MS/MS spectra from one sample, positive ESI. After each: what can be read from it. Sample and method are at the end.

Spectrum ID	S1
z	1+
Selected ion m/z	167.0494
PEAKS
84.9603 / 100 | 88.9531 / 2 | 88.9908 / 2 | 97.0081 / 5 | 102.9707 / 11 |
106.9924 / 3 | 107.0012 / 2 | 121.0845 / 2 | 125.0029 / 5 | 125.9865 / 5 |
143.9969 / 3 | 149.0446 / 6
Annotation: Probably not a sample metabolite as such: calcium adduct ion, CaC6H11N2O+. tR 5.0 min.

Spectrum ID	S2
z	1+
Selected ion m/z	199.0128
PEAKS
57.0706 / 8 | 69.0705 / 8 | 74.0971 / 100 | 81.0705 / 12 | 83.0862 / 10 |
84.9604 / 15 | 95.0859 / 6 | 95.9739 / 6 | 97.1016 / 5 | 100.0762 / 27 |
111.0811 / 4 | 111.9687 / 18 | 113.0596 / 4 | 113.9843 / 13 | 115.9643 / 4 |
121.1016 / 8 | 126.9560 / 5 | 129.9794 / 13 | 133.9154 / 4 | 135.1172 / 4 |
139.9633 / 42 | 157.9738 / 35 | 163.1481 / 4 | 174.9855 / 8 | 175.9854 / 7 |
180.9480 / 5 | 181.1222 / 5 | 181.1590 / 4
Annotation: Probably not a sample metabolite as such: calcium adduct ion, CaC4H10NO4Na+. tR 4.8 min.

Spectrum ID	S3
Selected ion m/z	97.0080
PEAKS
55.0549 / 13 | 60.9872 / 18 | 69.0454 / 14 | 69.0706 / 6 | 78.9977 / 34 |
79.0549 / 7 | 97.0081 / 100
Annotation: Losses from the precursor: H2O to 78.9977, 2 H2O to 60.9872. tR 4.7 min.

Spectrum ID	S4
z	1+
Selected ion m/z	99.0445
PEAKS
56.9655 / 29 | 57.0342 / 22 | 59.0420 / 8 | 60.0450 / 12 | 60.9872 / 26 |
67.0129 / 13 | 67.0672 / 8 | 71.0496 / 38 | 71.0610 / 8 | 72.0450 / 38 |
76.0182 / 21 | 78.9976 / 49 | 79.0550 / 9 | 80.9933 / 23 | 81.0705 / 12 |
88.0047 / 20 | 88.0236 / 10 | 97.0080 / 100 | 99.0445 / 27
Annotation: Best ion formula, uncertain: C5H7O2+. This spectrum alone may not be enough to confirm it. tR 4.8 min.

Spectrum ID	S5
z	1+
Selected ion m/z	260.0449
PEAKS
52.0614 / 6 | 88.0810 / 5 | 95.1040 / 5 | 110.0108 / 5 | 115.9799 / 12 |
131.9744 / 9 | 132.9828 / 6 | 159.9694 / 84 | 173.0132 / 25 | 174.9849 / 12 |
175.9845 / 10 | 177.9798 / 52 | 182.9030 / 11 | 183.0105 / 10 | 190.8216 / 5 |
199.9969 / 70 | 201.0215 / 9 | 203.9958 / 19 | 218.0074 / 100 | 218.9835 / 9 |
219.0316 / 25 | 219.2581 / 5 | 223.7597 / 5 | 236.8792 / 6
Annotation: Probably not a sample metabolite as such: iron adduct ion, FeC8H16N2O4+. tR 4.9 min.

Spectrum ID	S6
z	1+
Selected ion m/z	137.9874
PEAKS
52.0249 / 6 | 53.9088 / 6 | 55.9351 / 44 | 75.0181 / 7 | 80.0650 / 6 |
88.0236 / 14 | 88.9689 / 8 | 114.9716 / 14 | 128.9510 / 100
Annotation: Reads as inorganic or metal-containing ion. tR 4.7 min.

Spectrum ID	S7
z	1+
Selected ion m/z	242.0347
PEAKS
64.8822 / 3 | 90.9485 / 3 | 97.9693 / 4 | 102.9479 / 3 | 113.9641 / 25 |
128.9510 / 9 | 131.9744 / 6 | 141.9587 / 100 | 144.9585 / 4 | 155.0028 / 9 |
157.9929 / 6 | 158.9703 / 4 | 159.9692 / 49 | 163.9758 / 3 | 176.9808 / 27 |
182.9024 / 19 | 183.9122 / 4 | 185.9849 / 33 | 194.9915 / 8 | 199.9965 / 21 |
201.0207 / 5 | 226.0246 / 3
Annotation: Reads as inorganic or metal-containing ion. tR 4.9 min.

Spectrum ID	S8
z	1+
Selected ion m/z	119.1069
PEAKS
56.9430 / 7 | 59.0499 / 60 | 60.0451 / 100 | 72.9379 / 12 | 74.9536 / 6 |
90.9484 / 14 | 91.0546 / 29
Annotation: Best ion formula, uncertain: C6H15O2+. Another ion of the same compound would help confirm this. Some main peaks are unassigned, so the spectrum may be mixed. tR 4.8 min.

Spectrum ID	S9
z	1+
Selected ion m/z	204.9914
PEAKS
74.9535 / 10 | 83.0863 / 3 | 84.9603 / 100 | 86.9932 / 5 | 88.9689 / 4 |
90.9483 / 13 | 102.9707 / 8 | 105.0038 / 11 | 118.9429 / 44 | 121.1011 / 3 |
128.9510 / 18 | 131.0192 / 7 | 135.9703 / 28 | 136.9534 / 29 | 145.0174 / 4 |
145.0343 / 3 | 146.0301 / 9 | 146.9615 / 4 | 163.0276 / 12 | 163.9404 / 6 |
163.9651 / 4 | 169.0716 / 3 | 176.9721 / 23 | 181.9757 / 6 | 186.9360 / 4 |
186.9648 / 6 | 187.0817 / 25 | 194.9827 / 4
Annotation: Reads as inorganic or metal-containing ion. tR 5.0 min.

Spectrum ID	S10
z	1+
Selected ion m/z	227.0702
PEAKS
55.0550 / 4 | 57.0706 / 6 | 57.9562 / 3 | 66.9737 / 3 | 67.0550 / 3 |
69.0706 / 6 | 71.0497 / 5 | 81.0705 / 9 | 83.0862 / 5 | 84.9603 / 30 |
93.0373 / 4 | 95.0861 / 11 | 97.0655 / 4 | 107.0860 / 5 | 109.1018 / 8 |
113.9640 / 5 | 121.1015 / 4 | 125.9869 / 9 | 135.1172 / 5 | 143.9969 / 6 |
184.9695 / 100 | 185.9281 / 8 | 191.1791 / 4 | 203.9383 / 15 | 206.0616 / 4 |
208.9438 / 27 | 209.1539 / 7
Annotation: Low-mass fragments fit 107.0860 C8H11+, 83.0862 C6H11+, 81.0705 C6H9+, 69.0706 C5H9+, 57.0706 C4H9+. tR 4.9 min.

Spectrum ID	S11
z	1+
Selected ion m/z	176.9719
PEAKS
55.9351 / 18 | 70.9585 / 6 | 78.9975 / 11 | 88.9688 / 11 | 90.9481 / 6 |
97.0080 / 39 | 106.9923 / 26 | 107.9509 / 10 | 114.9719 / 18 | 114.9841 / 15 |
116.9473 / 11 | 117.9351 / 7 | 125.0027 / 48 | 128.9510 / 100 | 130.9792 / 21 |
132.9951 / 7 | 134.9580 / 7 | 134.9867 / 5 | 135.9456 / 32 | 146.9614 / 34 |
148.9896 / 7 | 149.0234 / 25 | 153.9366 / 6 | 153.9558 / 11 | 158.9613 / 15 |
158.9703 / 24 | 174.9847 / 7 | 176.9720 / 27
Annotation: Reads as inorganic or metal-containing ion. tR 4.9 min.

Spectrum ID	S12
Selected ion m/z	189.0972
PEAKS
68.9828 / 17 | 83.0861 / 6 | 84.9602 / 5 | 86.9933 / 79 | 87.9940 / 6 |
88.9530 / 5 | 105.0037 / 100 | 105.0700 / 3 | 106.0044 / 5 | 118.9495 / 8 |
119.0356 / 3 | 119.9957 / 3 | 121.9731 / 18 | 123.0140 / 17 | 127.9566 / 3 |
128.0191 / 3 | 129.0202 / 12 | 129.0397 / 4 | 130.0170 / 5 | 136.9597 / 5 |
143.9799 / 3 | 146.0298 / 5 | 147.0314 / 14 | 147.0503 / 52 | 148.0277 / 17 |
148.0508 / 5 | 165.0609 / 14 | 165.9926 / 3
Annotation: Losses from the precursor: C3H6 to 147.0503. tR 5.0 min.

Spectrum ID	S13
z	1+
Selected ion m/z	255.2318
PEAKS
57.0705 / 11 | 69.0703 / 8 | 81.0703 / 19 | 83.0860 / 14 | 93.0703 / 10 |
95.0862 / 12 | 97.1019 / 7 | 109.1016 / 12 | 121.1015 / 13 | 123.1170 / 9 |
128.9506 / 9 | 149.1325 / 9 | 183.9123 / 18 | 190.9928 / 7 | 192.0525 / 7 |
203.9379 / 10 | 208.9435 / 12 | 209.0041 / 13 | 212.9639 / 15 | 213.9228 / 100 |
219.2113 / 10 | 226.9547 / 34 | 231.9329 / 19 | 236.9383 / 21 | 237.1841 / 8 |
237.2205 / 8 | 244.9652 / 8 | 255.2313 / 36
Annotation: Low-mass fragments fit 123.1170 C9H15+, 109.1016 C8H13+, 97.1019 C7H13+, 95.0862 C7H11+, 83.0860 C6H11+, 81.0703 C6H9+, 69.0703 C5H9+, 57.0705 C4H9+. tR 4.8 min.

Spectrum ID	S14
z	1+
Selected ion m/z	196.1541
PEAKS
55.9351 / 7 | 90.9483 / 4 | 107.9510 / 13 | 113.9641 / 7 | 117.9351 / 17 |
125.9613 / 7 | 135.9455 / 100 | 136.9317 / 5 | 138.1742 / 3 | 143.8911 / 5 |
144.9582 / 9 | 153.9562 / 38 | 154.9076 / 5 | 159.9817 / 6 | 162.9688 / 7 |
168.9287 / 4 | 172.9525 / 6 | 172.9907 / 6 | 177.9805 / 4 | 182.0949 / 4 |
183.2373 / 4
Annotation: Reads as inorganic or metal-containing ion. tR 4.9 min.

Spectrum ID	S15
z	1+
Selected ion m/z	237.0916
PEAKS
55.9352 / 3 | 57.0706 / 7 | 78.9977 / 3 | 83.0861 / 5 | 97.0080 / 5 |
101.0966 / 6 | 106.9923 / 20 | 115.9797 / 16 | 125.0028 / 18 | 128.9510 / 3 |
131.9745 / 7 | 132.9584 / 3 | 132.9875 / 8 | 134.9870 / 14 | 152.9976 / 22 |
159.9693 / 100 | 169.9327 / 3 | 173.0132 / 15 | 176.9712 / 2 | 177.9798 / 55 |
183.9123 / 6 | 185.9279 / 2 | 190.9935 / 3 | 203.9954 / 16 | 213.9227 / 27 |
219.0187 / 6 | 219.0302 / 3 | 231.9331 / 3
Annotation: Low-mass fragments fit 101.0966 C6H13O+, 83.0861 C6H11+, 57.0706 C4H9+. tR 4.7 min.

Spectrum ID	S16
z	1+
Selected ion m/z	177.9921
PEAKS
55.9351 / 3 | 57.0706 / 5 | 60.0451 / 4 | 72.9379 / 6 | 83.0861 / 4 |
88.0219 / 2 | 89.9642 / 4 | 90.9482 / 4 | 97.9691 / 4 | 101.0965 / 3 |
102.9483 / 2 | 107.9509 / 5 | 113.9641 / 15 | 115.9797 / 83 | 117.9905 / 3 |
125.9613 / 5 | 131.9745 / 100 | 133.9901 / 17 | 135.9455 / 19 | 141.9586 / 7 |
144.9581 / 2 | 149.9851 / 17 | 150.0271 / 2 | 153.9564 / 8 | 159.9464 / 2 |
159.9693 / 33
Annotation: Reads as inorganic or metal-containing ion. tR 4.8 min.

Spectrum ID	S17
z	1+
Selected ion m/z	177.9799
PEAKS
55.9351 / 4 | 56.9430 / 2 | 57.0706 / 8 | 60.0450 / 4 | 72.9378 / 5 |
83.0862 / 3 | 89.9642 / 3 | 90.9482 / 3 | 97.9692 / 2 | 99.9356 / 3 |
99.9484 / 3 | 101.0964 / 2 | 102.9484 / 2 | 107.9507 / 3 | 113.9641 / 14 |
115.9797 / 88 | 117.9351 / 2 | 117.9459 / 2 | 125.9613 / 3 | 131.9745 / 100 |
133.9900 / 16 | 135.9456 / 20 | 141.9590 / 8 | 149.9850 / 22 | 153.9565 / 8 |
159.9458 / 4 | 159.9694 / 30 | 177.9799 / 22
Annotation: Reads as inorganic or metal-containing ion. tR 4.8 min.

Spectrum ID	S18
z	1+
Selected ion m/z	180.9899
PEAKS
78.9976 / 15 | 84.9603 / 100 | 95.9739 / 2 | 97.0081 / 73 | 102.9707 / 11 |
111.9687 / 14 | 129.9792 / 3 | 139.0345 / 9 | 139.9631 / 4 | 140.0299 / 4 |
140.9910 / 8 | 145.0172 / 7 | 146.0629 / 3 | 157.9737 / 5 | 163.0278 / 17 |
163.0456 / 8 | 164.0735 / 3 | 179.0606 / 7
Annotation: Reads as inorganic or metal-containing ion. This scan alone may not settle the call. tR 4.7 min.

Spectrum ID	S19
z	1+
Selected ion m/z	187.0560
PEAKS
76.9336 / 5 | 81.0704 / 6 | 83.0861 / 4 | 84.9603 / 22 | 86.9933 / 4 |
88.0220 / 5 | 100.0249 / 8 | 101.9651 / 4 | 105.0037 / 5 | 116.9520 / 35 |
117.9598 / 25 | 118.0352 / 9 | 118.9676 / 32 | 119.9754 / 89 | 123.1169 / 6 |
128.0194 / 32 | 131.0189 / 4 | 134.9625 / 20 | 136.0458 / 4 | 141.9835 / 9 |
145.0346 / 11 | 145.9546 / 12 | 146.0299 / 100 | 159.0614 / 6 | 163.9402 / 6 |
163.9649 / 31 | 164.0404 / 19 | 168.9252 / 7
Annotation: Low-mass fragments fit 81.0704 C6H9+. tR 4.9 min.

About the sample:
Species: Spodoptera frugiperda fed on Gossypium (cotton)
Acquired on: Q Exactive
Preparation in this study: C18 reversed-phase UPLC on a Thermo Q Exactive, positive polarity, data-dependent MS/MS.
This injection: material: larval midgut content; method: C18 reversed phase UPLC, positive mode, Q Exactive
Dataset: Massive Cotton pos gutcontent faeces
